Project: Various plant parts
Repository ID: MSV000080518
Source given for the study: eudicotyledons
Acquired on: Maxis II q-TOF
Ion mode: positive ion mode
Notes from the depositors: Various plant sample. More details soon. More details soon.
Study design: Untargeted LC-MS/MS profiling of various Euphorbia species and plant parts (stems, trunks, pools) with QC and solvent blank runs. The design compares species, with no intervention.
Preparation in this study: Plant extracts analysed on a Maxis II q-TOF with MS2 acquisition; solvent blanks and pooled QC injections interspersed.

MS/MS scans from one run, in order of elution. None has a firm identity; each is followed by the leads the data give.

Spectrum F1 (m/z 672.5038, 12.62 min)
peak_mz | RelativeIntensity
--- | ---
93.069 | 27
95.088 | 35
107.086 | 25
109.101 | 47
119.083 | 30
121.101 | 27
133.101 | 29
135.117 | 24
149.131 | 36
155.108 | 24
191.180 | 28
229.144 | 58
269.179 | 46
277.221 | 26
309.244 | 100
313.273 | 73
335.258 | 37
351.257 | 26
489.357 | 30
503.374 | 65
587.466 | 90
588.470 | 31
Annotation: Small ions: 107.086 C8H11+.

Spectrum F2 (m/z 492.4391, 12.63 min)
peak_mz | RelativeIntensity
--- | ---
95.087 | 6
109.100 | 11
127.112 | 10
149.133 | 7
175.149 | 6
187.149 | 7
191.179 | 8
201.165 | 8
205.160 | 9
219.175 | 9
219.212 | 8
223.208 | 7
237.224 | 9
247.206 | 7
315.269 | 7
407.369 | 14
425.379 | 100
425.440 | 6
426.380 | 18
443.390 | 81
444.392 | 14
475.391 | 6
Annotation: Best ion formula, uncertain: C31H58NO3+.
Chance of each structure for C31H54O3 [M+NH4]+: 20% COC(C)(C)C(O)CCC(C)C1CCC2(C)C3CCC4C(C)(C)C(O)CCC45CC35CCC12C; 6% COC(C)(CCC=C(C)C)C1CCC2(C)C1C(O)CC1C3(C)CCC(O)C(C)(C)C3CCC12C; 74% something else

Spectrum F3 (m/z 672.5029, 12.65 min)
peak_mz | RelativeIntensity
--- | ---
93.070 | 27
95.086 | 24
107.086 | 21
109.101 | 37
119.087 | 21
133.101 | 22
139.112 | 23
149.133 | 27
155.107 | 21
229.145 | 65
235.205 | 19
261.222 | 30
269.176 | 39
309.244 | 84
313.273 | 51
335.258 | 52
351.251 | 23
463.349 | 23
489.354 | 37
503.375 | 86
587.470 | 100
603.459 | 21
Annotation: Small ions: 107.086 C8H11+, 95.086 C7H11+. Ranked ion formulas (unconfirmed): C37H71NO7P+ (score 0.08, explains 100%).

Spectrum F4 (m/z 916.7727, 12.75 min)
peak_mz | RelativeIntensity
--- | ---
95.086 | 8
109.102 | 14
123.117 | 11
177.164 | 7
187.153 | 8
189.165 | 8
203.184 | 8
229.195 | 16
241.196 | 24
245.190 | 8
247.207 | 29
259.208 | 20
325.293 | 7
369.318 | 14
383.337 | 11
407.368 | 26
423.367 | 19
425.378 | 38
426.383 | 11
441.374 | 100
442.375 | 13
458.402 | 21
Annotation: Small ions: 109.102 C8H13+, 95.086 C7H11+.

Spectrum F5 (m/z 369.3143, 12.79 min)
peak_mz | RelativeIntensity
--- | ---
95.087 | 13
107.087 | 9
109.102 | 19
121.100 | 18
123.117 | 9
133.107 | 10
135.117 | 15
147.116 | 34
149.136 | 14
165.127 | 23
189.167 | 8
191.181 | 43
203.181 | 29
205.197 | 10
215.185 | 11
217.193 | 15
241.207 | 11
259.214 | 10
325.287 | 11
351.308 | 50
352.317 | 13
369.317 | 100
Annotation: Best ion formula, uncertain: C26H41O+.

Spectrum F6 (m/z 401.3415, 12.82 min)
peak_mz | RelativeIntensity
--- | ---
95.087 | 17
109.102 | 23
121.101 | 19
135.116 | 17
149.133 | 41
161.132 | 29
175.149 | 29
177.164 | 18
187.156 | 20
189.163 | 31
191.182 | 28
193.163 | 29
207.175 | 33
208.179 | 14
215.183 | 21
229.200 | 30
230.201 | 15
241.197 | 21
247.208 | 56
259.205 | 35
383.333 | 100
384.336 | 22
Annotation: Neutral losses: H2O to 383.333. Small ions: 109.102 C8H13+, 95.087 C7H11+. Ranked ion formulas (unconfirmed): C27H45O2+ (score 0.93, explains 77%).

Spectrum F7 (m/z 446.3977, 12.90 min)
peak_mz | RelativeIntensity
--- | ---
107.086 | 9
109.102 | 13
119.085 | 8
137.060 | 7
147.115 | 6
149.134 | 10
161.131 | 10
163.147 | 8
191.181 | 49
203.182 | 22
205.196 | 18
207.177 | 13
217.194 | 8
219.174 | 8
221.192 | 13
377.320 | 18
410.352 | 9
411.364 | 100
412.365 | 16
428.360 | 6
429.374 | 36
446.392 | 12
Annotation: Neutral losses: NH3 to 429.374. Likely formula C29H48O2 ([M+NH4]+, ion C29H52NO2+).

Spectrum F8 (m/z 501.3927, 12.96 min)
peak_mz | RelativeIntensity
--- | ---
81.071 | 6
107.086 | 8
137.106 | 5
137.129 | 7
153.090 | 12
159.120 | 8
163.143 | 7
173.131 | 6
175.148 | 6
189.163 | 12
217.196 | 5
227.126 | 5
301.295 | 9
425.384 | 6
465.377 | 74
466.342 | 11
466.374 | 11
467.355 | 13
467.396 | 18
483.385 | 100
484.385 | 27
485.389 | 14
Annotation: Neutral losses: H2O to 483.385. Small ions: 107.086 C8H11+, 81.071 C6H9+.

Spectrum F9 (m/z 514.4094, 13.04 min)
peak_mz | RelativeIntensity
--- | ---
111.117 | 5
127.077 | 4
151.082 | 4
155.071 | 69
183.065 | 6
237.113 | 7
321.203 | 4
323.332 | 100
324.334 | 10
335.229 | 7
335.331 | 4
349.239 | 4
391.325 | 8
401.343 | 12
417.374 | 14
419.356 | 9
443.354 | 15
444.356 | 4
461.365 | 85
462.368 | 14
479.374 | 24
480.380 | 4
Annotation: Neutral losses: H2O + NH3 to 479.374. Ranked ion formulas (unconfirmed): C29H56NO6+ (score 0.52, explains 88%).

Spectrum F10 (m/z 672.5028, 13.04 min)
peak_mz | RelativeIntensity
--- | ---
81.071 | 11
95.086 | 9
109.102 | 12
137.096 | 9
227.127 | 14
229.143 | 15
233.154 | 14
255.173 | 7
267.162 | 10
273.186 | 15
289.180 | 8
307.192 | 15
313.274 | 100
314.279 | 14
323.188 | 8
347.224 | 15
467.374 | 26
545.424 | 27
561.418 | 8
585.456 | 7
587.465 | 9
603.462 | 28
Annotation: Small ions: 109.102 C8H13+, 95.086 C7H11+, 81.071 C6H9+. Ranked ion formulas (unconfirmed): C37H70NO9+ (score 0.21, explains 100%).

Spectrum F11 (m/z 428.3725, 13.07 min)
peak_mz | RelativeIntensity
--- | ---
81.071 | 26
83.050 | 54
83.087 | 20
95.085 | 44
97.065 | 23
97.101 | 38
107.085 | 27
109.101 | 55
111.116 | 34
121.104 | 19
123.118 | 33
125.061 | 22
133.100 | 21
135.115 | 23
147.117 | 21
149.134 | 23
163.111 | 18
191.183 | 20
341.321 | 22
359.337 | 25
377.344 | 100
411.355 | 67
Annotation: The ion is C25H50NO4+.

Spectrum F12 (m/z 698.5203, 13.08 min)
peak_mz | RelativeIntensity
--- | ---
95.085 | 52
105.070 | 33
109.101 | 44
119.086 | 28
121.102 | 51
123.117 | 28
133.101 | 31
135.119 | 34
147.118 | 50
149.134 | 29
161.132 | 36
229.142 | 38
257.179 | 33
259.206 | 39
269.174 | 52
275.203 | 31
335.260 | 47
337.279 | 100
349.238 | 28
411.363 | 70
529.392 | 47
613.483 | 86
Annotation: Unknown.

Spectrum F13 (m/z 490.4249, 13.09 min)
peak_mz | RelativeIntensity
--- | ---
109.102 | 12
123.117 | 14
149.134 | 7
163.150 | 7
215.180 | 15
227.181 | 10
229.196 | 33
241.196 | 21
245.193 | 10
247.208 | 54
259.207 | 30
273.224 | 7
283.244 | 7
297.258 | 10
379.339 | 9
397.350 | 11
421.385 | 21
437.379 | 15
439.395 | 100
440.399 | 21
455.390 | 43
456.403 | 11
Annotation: Neutral losses: H2O + NH3 to 455.390. Likely formula C31H52O3 ([M+NH4]+, ion C31H56NO3+).

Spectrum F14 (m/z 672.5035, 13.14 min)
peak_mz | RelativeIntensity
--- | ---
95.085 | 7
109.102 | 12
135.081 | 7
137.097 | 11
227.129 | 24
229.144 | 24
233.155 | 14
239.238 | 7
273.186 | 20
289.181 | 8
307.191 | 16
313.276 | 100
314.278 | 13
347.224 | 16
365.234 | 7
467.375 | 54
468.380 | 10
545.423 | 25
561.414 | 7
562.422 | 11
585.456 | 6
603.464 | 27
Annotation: Small ions: 109.102 C8H13+. Ranked ion formulas (unconfirmed): C37H70NO9+ (score 0.21, explains 100%).

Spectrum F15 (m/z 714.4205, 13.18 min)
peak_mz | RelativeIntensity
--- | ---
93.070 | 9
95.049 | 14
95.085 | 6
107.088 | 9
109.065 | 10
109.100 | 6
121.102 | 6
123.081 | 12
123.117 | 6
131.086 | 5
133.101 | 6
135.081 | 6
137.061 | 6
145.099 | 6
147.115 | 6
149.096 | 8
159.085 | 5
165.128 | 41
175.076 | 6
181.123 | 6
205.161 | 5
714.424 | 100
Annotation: Unassigned.

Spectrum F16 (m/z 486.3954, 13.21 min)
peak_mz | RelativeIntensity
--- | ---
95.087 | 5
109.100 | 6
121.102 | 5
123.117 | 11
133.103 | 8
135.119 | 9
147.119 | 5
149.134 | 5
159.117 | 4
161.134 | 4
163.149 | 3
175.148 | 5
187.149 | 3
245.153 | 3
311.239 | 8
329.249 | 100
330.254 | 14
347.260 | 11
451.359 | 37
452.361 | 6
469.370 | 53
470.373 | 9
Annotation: Neutral losses: NH3 to 469.370, H2O + NH3 to 451.359. Likely formula C31H48O3 ([M+NH4]+, ion C31H52NO3+).

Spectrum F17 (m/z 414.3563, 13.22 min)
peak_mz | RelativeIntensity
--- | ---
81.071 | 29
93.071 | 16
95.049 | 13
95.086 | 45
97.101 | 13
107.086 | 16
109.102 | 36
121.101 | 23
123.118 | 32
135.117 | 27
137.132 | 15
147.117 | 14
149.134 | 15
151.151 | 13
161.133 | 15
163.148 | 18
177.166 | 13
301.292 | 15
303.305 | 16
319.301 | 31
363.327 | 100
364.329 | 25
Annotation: Small ions: 109.102 C8H13+, 97.101 C7H13+, 95.086 C7H11+, 93.071 C7H9+, 81.071 C6H9+. Ranked ion formulas (unconfirmed): C24H48NO4+ (score 0.77, explains 96%). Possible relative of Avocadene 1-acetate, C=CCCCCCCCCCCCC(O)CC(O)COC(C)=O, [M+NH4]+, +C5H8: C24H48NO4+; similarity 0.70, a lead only.

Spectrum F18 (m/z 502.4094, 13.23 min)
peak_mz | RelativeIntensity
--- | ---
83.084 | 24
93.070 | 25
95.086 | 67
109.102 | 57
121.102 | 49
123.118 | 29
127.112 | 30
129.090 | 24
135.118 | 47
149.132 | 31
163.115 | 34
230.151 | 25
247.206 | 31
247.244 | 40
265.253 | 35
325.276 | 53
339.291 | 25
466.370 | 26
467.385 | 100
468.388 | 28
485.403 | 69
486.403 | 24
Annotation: Small ions: 109.102 C8H13+, 95.086 C7H11+, 83.084 C6H11+.

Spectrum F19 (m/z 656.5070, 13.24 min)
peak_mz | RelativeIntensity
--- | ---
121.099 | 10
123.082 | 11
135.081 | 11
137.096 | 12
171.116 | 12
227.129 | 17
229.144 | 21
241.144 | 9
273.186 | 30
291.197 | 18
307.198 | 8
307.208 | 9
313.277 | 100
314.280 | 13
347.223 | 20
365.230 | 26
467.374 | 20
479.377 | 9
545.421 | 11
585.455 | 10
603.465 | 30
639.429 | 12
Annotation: Best ion formula, uncertain: C37H70NO8+. A better scan would help confirm this.

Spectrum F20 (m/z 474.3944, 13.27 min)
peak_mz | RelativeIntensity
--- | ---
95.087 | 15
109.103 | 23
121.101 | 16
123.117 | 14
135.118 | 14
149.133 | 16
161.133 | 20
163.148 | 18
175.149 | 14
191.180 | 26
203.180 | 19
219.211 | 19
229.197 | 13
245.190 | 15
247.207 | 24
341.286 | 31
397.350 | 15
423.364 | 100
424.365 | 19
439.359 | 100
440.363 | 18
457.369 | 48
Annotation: Neutral losses: NH3 to 457.369, H2O + NH3 to 439.359. The ion is C30H52NO3+.

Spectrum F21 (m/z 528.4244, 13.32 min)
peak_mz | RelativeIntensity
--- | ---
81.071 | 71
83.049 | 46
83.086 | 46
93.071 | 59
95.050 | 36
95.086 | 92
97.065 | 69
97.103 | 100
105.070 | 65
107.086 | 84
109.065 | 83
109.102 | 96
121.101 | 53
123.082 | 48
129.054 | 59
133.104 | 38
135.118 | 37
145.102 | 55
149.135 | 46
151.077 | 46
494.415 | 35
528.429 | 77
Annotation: Small ions: 123.082 C8H11O+, 109.102 C8H13+, 107.086 C8H11+, 95.086 C7H11+, 93.071 C7H9+, 83.086 C6H11+, 81.071 C6H9+.

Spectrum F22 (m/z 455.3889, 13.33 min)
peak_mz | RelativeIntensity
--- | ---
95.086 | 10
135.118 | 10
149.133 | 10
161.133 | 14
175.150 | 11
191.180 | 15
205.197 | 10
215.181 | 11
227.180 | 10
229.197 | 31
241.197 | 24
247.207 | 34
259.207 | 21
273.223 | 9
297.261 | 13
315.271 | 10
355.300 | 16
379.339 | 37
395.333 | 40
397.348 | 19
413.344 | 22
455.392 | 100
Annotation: Neutral losses: C3H6 to 413.344. Best ion formula, uncertain: C31H51O2+. A better scan would help confirm this.
